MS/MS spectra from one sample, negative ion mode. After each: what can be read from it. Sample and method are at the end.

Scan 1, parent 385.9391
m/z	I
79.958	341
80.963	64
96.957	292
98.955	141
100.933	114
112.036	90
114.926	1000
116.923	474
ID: Likely inorganic or metal-containing ion. (p = 0.80). It comes off at 21 s. Collision energy 30.

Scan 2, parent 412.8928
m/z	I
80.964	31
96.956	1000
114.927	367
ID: Likely inorganic or metal-containing ion. (p = 0.80). It comes off at 20 s. Collision energy 30.

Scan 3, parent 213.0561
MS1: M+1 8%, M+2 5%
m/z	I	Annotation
67.003	25
79.958	94
91.020	29
92.026	43
93.035	434	C6H5O- (C7H4O2 lost)
169.065	117	C12H9O- (CO2 lost)
171.044	59	C11H7O2- (C2H2O lost)
213.054	1000	C13H9O3- (precursor)
ID: [M-H]- of C13H10O3; a weak lead is 4,4'-Dihydroxybenzophenone, O=C(c1ccc(O)cc1)c1ccc(O)cc1 or something close to it. Class: Benzene and substituted derivatives. (p = 0.58). It comes off at 21 s. Collision energy 30.
Candidates for C13H10O3 [M-H]-, with the chance of each: 4,4'-Dihydroxybenzophenone, O=C(c1ccc(O)cc1)c1ccc(O)cc1: 0.37; (3-hydroxyphenyl)-(4-hydroxyphenyl)methanone, O=C(c1ccc(O)cc1)c1cccc(O)c1: 0.25; none of these: 0.38

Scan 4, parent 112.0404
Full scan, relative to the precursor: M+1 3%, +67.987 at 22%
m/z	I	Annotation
65.798	16
66.000	1000	C3NO- (C2H6O lost)
ID: Ion C5H6NO2-, likely [M-H]- of C5H7NO2; structure open. A better scan would help confirm this. (p = 0.90). It comes off at 23 s. Collision energy 30.
Candidates for C5H7NO2 [M-H]-, with the chance of each: Ethyl cyanoacetate, CCOC(=O)CC#N: 0.45; none of these: 0.55

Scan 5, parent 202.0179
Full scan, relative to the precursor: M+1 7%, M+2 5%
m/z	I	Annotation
69.976	1000	C2NS- (C5H8O4 lost)
113.965	385	C3NO2S- (C4H8O2 lost)
128.989	566
143.005	255
ID: Ion C7H8NO4S-, likely [M-H]- of C7H9NO4S; structure open. (p = 0.86). It comes off at 23 s. Collision energy 30.

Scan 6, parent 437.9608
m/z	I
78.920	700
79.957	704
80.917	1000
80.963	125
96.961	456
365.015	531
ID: Likely inorganic or metal-containing ion. (p = 0.80). It comes off at 20 s. Collision energy 30.

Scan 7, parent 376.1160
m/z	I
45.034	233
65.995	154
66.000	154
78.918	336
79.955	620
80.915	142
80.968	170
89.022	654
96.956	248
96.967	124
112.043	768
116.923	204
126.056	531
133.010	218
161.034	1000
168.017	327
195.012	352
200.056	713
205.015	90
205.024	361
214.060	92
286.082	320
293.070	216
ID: Fragments with one fitting formula: 45.034 C2H5O-. Tentative formulas, best first: C15H20F2N3O4S-, score 0.46. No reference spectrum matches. The spectrum may be mixed. It comes off at 22 s. Collision energy 30.

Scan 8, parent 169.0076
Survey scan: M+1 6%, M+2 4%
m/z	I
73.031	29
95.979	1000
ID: Ion formula probably C6H5N2O2S-. (p = 0.83). It comes off at 21 s. Collision energy 30.

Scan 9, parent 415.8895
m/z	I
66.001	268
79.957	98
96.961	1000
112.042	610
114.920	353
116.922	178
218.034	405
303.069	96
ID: Likely inorganic or metal-containing ion. (p = 0.80). It comes off at 22 s. Collision energy 30.

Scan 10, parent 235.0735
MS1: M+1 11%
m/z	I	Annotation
50.004	40	C3N- (C8H11NO4 lost)
65.999	1000	C3NO- (C8H11NO3 lost)
89.014	175
90.022	566
91.030	303	C5H3N2- (C6H8O4 lost)
112.040	654	C5H6NO2- (*C(C#N)C(=O)OCC)
118.017	122
133.004	10
135.020	45
161.034	45	C8H5N2O2- (C3H6O2 lost)
163.051	309	C8H7N2O2- (C3H4O2 lost)
235.072	68	C11H11N2O4- (precursor)
ID: Likely diethyl (E)-2,4-dicyanopent-2-enedioate, CCOC(=O)C(C#N)=CC(C#N)C(=O)OCC (C11H12N2O4, [M-H]-). Class: Carboxylic acids and derivatives. (p = 0.73). It comes off at 22 s. Collision energy 30.
Candidates for C11H12N2O4 [M-H]-, with the chance of each: diethyl (E)-2,4-dicyanopent-2-enedioate, CCOC(=O)C(C#N)=CC(C#N)C(=O)OCC: 0.73; none of these: 0.27

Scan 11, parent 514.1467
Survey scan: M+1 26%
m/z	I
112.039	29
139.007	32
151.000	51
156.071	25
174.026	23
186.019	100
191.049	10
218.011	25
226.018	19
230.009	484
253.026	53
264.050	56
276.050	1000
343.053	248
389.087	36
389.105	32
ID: Tentative formulas, best first: C24H24N3O10-, score 0.15. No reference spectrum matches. It comes off at 22 s. Collision energy 30.

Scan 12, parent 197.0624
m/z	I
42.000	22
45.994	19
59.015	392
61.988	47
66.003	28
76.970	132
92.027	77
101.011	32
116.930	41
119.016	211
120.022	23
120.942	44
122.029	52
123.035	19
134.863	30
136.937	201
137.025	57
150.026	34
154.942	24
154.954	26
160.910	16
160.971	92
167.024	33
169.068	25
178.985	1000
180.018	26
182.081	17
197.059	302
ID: Ion C13H9O2-, likely [M-H]- of C13H10O2; structure open. Some main peaks are unassigned, so the spectrum may be mixed. The spectrum may be mixed. It comes off at 15 s. Collision energy 30.

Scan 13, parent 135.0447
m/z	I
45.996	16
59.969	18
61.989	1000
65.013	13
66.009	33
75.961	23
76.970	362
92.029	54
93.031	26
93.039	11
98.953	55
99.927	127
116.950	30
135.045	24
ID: Ion formula probably C8H7O2-. A better scan would help confirm this. Some main peaks are unassigned, so the spectrum may be mixed. The spectrum may be mixed. It comes off at 17 s. Collision energy 30.

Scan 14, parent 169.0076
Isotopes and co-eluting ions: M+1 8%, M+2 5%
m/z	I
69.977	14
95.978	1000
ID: Ion formula probably C6H5N2O2S-. (p = 0.83). It comes off at 22 s. Collision energy 30.

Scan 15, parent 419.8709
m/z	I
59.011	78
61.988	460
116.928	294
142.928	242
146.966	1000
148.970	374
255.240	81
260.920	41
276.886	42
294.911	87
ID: Likely inorganic or metal-containing ion. (p = 0.80). It comes off at 6 s. Collision energy 30.

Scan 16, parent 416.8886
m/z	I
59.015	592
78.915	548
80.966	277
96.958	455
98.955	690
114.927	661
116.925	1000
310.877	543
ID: Likely inorganic or metal-containing ion. (p = 0.80). It comes off at 21 s. Collision energy 30.

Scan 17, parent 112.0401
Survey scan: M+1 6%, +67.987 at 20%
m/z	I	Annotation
45.037	11
65.999	1000	C3NO- (C2H6O lost)
ID: [M-H]- of C5H7NO2; best candidate, uncertain: Ethyl cyanoacetate, CCOC(=O)CC#N. (p = 0.51). It comes off at 22 s. Collision energy 30.
Candidates for C5H7NO2 [M-H]-, with the chance of each: Ethyl cyanoacetate, CCOC(=O)CC#N: 0.51; none of these: 0.49

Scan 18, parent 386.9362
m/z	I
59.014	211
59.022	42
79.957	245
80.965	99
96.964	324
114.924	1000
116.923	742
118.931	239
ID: Likely inorganic or metal-containing ion. (p = 0.80). It comes off at 20 s. Collision energy 30.

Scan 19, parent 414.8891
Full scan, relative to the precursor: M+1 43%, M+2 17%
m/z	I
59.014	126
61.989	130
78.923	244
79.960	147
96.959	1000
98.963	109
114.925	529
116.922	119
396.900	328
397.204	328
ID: Likely inorganic or metal-containing ion. A better scan would help confirm this. (p = 0.78). It comes off at 20 s. Collision energy 30.

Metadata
MS platform: ABI Sciex 6600 TripleTOF
Method: HILIC, negative mode
Run type: pooled QC
This injection: chromatography: HILIC; ACQUITY UPLC BEH Amide (100 x 2.1mm,1.7um); material: Holobiont; sample source: holobiont
Data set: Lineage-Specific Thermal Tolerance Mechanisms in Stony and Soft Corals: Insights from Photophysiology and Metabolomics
